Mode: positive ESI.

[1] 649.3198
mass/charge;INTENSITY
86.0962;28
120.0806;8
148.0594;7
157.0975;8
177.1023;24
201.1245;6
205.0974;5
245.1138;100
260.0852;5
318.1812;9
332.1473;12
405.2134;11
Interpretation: Fragments with one fitting formula: 157.0975 C7H13N2O2+, 120.0806 C8H10N+, 86.0962 C5H12N+. Eluted at 4.2 min.

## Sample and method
Organism: Amycolatopsis japonicum
MS platform: Orbitrap ID-X
Study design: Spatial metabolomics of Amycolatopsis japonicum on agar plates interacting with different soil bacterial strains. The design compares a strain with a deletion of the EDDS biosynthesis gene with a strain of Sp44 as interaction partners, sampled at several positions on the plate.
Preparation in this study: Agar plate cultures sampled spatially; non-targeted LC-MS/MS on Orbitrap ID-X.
Setting: agar plate
Title: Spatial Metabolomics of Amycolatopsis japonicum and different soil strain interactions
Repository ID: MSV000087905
